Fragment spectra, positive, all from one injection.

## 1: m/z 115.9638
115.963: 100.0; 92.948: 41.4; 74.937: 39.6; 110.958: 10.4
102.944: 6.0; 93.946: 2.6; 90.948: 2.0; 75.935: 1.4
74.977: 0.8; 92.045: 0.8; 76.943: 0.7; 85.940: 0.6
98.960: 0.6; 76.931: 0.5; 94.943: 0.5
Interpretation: Likely inorganic or metal-containing ion. (p = 0.80). It comes off at 11.1 min.

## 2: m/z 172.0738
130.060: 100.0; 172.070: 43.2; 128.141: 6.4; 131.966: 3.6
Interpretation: Tentative composition C9H11NNaO+. A better scan would help confirm this. Some main peaks are unassigned, so the spectrum may be mixed. It comes off at 11.0 min.

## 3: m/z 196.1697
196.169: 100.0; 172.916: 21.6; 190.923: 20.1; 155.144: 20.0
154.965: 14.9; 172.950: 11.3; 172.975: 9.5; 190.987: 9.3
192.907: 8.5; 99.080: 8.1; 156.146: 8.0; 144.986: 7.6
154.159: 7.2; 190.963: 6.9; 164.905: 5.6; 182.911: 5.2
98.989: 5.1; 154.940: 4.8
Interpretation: Tentative composition C12H22NO+. It comes off at 11.1 min.

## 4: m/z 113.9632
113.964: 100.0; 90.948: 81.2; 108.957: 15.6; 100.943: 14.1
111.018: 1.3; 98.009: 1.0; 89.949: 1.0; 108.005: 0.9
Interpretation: Likely inorganic or metal-containing ion. (p = 0.80). It comes off at 11.1 min.

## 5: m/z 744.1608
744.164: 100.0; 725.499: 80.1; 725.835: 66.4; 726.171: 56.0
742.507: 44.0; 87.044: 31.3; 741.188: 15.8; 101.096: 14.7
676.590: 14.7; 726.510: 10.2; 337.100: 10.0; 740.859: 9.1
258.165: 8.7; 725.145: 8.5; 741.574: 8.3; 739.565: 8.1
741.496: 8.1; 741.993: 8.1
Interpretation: Low-mass fragments fit 101.096 C6H13O+, 87.044 C4H7O2+. It comes off at 10.9 min.

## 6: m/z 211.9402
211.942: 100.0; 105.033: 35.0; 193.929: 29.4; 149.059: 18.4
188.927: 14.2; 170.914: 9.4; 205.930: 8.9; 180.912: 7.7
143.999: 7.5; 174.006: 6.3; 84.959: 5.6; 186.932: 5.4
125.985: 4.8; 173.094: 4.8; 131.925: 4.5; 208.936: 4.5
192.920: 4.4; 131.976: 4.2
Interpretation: Likely inorganic or metal-containing ion. (p = 0.65). It comes off at 11.2 min.

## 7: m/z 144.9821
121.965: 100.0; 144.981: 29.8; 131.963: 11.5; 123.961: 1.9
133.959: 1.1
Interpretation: Likely inorganic or metal-containing ion. (p = 0.80). It comes off at 11.0 min.

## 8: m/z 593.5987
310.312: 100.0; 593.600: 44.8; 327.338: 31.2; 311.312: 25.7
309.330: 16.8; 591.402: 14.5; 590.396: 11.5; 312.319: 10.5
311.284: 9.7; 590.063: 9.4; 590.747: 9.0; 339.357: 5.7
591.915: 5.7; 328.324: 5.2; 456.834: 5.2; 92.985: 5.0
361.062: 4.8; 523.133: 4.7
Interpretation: Likely formula C38H76N2O2 ([M+H]+, ion C38H77N2O2+). It comes off at 10.9 min.

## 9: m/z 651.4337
337.104: 100.0 [C18H18NaO5+]; 338.110: 23.1; 648.435: 7.5; 648.108: 6.0
649.430: 4.3; 339.113: 3.6; 648.781: 2.7; 325.038: 1.8
95.001: 1.7; 644.232: 1.6; 242.920: 1.5; 422.301: 1.4
250.095: 1.4; 307.965: 1.4; 629.417: 1.4; 649.798: 1.4
282.288: 1.3; 322.216: 1.3
Interpretation: Tentative composition C37H60N2NaO6+. Another ion of the same compound would help confirm this. (p = 0.71). It comes off at 10.7 min.

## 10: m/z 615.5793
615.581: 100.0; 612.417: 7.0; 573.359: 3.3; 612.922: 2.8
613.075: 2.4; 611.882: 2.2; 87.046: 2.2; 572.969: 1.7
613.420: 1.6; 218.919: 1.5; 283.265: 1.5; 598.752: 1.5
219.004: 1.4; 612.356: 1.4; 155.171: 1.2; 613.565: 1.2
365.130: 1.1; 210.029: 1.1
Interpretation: Tentative composition C38H76N2NaO2+. Another ion of the same compound would help confirm this. It comes off at 10.8 min.

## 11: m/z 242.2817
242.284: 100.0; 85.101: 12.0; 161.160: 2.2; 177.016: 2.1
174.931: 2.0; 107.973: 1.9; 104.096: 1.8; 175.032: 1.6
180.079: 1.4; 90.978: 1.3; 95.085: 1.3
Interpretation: Unassigned. It comes off at 11.0 min.

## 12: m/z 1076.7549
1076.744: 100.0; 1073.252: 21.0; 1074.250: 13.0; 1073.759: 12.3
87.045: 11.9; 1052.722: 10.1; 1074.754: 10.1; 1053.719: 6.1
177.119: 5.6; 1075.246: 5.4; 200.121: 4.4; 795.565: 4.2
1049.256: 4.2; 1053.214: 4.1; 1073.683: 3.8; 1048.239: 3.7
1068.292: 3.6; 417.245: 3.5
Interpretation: Unknown. It comes off at 10.8 min.

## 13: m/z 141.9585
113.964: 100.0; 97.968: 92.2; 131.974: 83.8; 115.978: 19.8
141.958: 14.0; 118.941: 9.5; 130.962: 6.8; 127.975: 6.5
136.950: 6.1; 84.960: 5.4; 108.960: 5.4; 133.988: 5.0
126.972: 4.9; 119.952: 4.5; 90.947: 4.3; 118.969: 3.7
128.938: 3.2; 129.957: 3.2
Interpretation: Likely inorganic or metal-containing ion. (p = 0.80). It comes off at 11.2 min.

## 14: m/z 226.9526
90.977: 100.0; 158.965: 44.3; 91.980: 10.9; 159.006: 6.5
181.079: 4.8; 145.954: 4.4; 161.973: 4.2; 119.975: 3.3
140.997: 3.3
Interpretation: Likely inorganic or metal-containing ion. (p = 0.80). It comes off at 10.8 min.

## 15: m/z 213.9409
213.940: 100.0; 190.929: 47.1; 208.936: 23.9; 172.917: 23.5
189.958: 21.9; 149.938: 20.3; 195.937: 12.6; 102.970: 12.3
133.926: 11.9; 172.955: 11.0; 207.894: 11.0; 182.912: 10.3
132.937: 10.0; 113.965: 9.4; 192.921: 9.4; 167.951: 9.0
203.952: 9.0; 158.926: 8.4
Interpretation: Likely inorganic or metal-containing ion. (p = 0.65). It comes off at 11.1 min.

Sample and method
Source: Homo sapiens
Mass spectrometer: maXis
Study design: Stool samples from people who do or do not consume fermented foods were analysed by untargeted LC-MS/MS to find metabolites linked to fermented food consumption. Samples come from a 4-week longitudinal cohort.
Material: feces
Data set: Danone fermentation study
Keywords: fecal, fermentation, fermented foods
MassIVE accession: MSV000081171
